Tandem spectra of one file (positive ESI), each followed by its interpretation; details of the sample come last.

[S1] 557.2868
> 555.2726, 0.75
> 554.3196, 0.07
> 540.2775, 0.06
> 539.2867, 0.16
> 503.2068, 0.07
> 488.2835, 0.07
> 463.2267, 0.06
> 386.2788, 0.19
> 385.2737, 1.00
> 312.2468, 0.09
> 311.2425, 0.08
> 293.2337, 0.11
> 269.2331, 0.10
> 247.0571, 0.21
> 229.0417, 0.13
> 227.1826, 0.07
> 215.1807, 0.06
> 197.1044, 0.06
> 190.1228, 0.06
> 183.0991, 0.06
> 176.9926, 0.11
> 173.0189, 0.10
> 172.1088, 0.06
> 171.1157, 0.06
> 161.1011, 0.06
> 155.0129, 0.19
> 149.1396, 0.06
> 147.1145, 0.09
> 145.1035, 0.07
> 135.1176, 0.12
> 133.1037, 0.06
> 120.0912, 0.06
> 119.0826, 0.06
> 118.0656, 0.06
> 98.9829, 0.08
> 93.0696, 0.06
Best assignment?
A weak lead: LPG 22:6, C28H45O9P, [M+H]+. Observed at 4.7 min.
Assigned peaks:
  93.0696 = C7H9+
  135.1176 = C10H15+
  215.1807 = C16H23+
  247.0571 = C6H16O8P+
  293.2337 = C15H33O5+
  463.2267 = C25H36O6P+

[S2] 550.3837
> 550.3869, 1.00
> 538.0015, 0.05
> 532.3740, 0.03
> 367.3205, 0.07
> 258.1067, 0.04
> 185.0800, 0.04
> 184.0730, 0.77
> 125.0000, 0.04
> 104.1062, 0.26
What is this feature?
A weak lead: LPC 20:1, C28H56NO7P, [M+H]+. This scan alone may not settle the call. Observed at 5.5 min.
Assigned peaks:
  104.1062 = C5H14NO+
  125.0000 = C2H6O4P+
  184.0730 = C5H15NO4P+
  367.3205 = C23H43O3+
  550.3869 = C28H57NO7P+ precursor

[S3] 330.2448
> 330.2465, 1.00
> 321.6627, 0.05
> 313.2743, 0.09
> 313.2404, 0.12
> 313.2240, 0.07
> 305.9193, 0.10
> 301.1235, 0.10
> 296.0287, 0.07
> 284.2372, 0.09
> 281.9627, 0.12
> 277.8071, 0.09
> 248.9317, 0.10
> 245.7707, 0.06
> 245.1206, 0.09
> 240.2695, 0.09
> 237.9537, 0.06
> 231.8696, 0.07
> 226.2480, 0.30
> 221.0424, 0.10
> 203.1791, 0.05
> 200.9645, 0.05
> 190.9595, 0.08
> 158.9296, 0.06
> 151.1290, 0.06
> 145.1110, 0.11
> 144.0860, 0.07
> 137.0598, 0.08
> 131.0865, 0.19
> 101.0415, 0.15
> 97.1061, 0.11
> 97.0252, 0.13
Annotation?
Tentative composition C18H36NO2S+. This scan alone may not settle the call. Observed at 5.2 min.

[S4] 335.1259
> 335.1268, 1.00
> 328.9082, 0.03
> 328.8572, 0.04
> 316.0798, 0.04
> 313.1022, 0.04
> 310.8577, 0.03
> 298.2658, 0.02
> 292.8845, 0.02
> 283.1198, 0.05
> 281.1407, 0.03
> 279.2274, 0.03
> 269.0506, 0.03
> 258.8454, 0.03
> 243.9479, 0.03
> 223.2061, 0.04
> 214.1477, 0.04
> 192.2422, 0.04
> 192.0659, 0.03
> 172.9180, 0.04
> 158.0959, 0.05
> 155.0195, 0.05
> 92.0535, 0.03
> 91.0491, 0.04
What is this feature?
Ion formula C19H20NaO4+; adduct and structure open. Another ion of the same compound would help confirm this. Observed at 5.0 min.

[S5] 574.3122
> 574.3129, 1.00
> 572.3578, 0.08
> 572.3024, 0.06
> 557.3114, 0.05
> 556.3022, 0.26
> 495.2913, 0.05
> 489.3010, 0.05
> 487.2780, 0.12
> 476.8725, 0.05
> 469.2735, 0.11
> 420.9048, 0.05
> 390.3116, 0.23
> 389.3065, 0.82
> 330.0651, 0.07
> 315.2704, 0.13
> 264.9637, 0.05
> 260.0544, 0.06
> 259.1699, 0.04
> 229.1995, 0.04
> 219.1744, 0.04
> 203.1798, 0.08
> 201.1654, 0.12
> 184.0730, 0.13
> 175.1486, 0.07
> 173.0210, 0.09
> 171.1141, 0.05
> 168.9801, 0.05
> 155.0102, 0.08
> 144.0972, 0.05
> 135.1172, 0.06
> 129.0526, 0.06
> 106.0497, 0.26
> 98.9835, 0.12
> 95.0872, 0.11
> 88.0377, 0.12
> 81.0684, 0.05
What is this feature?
Likely the lipid LPS 22:4 (C28H48NO9P, [M+H]+). Observed at 4.9 min.
Assigned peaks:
  98.9835 = H4O4P+
  106.0497 = C3H8NO3+
  135.1172 = C10H15+
  155.0102 = C3H8O5P+
  173.0210 = C3H10O6P+
  175.1486 = C13H19+
  184.0730 = C5H15NO4P+
  203.1798 = C15H23+
  219.1744 = C15H23O+
  259.1699 = C17H23O2+
  260.0544 = C6H15NO8P+
  315.2704 = C22H35O+
  389.3065 = C25H41O3+
  469.2735 = C25H42O6P+
  556.3022 = C28H47NO8P+
  574.3129 = C28H49NO9P+ precursor

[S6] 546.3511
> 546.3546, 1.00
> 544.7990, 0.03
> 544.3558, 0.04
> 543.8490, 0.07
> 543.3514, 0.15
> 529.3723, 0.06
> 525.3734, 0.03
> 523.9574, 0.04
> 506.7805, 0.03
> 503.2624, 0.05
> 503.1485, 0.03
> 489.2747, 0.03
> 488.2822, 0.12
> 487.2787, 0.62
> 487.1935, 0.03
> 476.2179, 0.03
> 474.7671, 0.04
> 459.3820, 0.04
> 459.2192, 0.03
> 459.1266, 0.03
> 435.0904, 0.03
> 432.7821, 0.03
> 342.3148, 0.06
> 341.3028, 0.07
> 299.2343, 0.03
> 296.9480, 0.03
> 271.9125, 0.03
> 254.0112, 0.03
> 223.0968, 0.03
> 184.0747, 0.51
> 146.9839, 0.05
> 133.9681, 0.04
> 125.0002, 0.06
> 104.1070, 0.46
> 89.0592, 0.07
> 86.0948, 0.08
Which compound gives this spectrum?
A weak lead: LPC 18:0, C26H54NO7P, [M+Na]+. This scan alone may not settle the call. Observed at 5.4 min.
Assigned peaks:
  104.1070 = C5H14NO+
  146.9839 = C4H4O4P+
  223.0968 = C12H15O4+
  487.2787 = C23H45NaO7P+
  546.3546 = C26H54NNaO7P+ precursor

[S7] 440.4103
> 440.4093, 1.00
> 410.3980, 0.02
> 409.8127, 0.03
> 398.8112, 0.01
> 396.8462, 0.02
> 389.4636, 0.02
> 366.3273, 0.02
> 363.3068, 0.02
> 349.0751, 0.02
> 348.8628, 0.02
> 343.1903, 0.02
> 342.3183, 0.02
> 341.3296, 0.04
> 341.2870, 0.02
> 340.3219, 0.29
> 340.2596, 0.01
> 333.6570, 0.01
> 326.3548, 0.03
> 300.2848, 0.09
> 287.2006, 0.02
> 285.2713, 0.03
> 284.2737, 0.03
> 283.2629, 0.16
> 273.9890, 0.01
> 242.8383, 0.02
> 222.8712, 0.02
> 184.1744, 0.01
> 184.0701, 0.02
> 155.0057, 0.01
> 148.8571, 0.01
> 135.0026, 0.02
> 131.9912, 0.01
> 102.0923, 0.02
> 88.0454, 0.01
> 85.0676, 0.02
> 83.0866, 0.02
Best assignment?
Tentative composition C27H54NO3+. Observed at 5.4 min.
Assigned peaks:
  83.0866 = C6H11+
  102.0923 = C5H12NO+
  283.2629 = C18H35O2+
  340.3219 = C21H42NO2+
  410.3980 = C26H52NO2+
  440.4093 = C27H54NO3+ precursor

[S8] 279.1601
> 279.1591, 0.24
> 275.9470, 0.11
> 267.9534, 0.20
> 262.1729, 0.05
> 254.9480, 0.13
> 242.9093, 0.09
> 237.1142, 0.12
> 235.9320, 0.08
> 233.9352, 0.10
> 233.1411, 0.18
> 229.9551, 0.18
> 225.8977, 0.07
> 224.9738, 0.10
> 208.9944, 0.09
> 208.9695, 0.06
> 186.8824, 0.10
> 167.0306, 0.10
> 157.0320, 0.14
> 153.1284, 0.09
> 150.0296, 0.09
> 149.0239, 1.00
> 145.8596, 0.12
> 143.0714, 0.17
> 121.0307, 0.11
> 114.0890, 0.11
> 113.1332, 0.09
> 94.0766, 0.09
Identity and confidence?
C16H23O4+; most likely C16H22O4 as [M+H]+. No structure assigned. Observed at 5.1 min.

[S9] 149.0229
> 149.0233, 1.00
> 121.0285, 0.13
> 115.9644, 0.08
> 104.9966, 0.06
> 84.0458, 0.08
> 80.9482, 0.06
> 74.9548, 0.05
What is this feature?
Ion formula C8H5O3+; adduct and structure open. May be an in-source fragment. Observed at 5.0 min.

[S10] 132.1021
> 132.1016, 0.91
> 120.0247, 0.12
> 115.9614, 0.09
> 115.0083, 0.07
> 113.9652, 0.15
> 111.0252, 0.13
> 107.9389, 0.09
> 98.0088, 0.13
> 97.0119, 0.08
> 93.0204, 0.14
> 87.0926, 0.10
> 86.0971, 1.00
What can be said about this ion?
[M+H]+ of C6H13NO2; a weak lead is Leucine, CC(C)CC(N)C(=O)O or something close to it. This scan alone may not settle the call. Observed at 4.9 min.
Chance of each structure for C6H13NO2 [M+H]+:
  Leucine, CC(C)CC(N)C(=O)O 52%
  Isoleucine, CCC(C)C(N)C(=O)O 6%
  something else 42%
Assigned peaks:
  86.0971 = C5H12N+
  132.1016 = C6H14NO2+ precursor

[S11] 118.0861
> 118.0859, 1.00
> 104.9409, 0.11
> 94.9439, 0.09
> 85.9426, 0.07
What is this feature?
Ion formula C5H12NO2+; adduct and structure open. Observed at 4.9 min.

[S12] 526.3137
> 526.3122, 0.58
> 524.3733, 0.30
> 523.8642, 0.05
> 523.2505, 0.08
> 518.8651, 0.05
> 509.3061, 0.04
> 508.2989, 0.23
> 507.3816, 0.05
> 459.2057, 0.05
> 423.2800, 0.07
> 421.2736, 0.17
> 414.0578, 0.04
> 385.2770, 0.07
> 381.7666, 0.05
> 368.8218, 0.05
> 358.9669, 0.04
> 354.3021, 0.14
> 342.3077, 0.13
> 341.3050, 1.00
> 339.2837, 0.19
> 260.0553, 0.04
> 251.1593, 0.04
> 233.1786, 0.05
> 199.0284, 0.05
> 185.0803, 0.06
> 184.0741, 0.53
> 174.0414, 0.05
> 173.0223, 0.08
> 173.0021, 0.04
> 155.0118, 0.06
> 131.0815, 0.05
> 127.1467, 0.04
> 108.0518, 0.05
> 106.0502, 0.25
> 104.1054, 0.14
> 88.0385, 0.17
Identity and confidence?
A weak lead: LPS 18:0, C24H48NO9P, [M+H]+. This scan alone may not settle the call. Observed at 5.5 min.
Assigned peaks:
  88.0385 = C3H6NO2+
  106.0502 = C3H8NO3+
  184.0741 = C5H15NO4P+
  341.3050 = C21H41O3+
  354.3021 = C21H40NO3+
  421.2736 = C21H42O6P+
  526.3122 = C24H49NO9P+ precursor

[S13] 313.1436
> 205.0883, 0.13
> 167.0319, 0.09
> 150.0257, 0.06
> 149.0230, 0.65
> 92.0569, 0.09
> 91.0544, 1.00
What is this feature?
[M+H]+ of C19H20O4; a weak lead is Benzyl butyl phthalate, CCCCOC(=O)c1ccccc1C(=O)OCc1ccccc1 or something close to it. This scan alone may not settle the call. Observed at 5.0 min.
Chance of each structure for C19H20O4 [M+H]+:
  Benzyl butyl phthalate, CCCCOC(=O)c1ccccc1C(=O)OCc1ccccc1 54%
  something else 46%
Assigned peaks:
  91.0544 = C7H7+
  149.0230 = C8H5O3+

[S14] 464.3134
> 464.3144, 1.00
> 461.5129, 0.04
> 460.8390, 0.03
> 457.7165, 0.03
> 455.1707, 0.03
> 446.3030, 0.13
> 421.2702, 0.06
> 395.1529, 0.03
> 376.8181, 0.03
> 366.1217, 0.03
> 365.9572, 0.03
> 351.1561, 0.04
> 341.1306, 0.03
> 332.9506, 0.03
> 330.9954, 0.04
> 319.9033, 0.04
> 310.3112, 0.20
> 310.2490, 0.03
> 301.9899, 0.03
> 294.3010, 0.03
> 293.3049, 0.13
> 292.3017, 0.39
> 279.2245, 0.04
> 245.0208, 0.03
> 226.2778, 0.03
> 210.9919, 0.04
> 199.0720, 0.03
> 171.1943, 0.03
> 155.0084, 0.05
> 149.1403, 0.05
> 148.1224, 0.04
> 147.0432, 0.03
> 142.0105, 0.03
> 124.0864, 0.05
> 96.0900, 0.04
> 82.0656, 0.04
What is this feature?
A weak lead: LPE O-18:2, C23H46NO6P, [M+H]+. Observed at 4.9 min.
Assigned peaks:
  82.0656 = C5H8N+
  292.3017 = C20H38N+
  310.3112 = C20H40NO+
  421.2702 = C21H42O6P+
  446.3030 = C23H45NO5P+
  464.3144 = C23H47NO6P+ precursor

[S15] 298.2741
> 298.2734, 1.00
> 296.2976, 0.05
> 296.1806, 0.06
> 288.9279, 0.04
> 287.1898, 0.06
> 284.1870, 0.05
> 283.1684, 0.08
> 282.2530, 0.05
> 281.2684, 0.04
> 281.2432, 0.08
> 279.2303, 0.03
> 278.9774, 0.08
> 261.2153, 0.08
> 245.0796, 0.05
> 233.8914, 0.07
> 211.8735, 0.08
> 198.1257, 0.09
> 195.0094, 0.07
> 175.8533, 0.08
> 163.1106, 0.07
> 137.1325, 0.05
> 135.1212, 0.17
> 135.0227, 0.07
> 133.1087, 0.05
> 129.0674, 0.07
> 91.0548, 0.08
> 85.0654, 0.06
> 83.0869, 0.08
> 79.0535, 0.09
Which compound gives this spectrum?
Ion formula C18H36NO2+; adduct and structure open. Observed at 5.0 min.

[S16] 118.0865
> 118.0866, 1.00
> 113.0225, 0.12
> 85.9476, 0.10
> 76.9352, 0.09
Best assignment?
Ion formula C5H12NO2+; adduct and structure open. Observed at 5.4 min.

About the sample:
Source: Mus musculus
MS platform: maXis
Study: CalTech murine model autism study
Tags: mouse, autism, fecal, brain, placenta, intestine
